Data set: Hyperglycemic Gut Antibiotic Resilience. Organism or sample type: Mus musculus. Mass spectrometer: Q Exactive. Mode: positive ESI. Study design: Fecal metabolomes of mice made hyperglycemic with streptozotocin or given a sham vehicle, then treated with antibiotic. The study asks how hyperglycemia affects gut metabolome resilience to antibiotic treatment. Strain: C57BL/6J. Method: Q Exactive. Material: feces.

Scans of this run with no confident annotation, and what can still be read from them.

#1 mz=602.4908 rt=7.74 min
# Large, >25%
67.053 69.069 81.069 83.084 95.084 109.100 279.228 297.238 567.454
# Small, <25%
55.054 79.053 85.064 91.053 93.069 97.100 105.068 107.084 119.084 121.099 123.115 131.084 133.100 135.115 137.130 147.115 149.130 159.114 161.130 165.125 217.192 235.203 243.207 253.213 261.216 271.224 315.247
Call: Mass differences fit H2O + NH3 to 567.454. By mass alone: 69.069 C5H9+, 67.053 C5H7+, 55.054 C4H7+.

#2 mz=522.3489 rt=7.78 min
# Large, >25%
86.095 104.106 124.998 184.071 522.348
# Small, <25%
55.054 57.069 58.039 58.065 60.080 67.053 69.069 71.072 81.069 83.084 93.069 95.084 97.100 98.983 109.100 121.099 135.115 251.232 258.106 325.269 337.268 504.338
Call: Ion formula probably C26H51NO7P+. What was isolated is the M+2 isotope of that ion.

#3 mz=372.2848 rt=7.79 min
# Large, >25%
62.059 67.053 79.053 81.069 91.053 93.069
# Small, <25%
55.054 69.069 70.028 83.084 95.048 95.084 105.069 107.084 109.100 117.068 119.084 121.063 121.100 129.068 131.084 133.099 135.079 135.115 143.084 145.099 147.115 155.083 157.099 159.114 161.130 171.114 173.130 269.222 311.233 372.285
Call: By mass alone: 69.069 C5H9+, 67.053 C5H7+, 62.059 C2H8NO+, 55.054 C4H7+.

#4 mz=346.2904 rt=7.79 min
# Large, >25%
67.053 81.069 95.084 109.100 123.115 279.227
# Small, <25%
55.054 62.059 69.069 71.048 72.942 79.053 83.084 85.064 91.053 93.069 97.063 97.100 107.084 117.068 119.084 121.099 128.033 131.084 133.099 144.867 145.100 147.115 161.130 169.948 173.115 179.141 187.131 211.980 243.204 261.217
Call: By mass alone: 69.069 C5H9+, 67.053 C5H7+, 62.059 C2H8NO+, 55.054 C4H7+.

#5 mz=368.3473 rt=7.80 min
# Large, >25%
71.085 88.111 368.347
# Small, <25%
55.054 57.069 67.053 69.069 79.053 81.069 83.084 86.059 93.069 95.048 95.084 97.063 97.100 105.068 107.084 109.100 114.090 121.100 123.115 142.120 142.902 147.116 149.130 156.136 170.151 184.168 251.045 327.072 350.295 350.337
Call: Mass differences fit H2O to 350.337. By mass alone: 71.085 C5H11+, 69.069 C5H9+, 67.053 C5H7+, 55.054 C4H7+.

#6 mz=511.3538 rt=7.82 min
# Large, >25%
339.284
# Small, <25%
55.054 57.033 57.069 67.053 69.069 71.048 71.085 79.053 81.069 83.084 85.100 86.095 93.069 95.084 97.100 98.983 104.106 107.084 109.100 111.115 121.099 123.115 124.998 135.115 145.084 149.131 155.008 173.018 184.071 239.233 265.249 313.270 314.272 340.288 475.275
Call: By mass alone: 71.085 C5H11+, 69.069 C5H9+, 67.053 C5H7+, 57.069 C4H9+, 57.033 C3H5O+, 55.054 C4H7+.

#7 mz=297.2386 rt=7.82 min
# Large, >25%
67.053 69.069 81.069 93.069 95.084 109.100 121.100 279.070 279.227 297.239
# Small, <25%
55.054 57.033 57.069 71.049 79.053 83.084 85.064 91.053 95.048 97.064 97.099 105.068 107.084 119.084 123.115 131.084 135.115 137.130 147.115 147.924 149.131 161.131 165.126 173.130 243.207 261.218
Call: Mass differences fit H2O to 279.227, 2 H2O to 261.218. By mass alone: 69.069 C5H9+, 67.053 C5H7+, 57.069 C4H9+, 57.033 C3H5O+, 55.054 C4H7+.

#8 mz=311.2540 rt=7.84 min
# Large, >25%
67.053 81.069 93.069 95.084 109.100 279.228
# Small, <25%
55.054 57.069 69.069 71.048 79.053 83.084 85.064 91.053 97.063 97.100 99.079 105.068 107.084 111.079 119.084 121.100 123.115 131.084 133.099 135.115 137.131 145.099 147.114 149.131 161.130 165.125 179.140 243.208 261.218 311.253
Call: Mass differences fit CH4O to 279.228. By mass alone: 69.069 C5H9+, 67.053 C5H7+, 55.054 C4H7+.

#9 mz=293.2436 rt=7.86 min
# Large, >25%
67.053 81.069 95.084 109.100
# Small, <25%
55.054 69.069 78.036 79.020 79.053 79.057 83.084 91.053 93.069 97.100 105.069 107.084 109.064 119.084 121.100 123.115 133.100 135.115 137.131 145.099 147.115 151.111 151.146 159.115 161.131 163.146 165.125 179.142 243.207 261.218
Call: Mass differences fit CH4O to 261.218. By mass alone: 97.100 C7H13+, 69.069 C5H9+, 67.053 C5H7+, 55.054 C4H7+.

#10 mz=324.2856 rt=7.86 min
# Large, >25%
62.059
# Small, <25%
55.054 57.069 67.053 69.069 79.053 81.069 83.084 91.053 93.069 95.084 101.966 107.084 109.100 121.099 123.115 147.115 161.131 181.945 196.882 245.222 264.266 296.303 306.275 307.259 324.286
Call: By mass alone: 69.069 C5H9+, 67.053 C5H7+, 62.059 C2H8NO+.

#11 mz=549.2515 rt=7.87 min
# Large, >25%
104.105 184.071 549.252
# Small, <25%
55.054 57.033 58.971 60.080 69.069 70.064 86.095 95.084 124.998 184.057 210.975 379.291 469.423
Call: By mass alone: 70.064 C4H8N+, 69.069 C5H9+, 60.080 C3H10N+, 57.033 C3H5O+, 55.054 C4H7+. Often a marker: 70.064 (proline immonium); isomers are possible.

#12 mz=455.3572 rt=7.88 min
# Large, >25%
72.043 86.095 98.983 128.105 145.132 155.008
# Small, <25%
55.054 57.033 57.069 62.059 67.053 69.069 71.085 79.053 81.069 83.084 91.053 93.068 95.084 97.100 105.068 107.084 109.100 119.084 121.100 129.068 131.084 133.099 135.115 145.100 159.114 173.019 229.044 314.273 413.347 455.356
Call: By mass alone: 69.069 C5H9+, 67.053 C5H7+, 62.059 C2H8NO+, 57.069 C4H9+, 57.033 C3H5O+, 55.054 C4H7+.

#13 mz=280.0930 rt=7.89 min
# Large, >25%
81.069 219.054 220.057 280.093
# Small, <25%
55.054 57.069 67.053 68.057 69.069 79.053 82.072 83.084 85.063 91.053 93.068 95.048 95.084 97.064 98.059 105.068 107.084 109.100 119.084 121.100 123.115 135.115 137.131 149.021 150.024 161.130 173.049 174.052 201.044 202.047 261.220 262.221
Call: By mass alone: 69.069 C5H9+, 67.053 C5H7+, 57.069 C4H9+, 55.054 C4H7+.

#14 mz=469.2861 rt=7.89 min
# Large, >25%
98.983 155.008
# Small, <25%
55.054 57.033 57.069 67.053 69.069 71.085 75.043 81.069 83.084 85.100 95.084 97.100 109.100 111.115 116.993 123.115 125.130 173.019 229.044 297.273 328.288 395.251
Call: By mass alone: 69.069 C5H9+, 57.069 C4H9+, 57.033 C3H5O+, 55.054 C4H7+.

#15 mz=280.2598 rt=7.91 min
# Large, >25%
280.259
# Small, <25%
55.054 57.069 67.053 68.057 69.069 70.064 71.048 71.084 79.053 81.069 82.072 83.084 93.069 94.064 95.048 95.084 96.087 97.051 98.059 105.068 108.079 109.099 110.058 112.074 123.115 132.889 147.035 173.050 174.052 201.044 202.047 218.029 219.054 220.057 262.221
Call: By mass alone: 69.069 C5H9+, 67.053 C5H7+, 57.069 C4H9+, 55.054 C4H7+.

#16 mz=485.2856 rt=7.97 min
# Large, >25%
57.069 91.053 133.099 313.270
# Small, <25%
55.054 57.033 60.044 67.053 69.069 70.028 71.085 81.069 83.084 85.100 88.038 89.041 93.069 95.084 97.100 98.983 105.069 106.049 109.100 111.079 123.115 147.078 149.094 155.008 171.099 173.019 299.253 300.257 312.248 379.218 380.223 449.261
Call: By mass alone: 71.085 C5H11+, 69.069 C5H9+, 67.053 C5H7+, 57.069 C4H9+, 57.033 C3H5O+, 55.054 C4H7+.
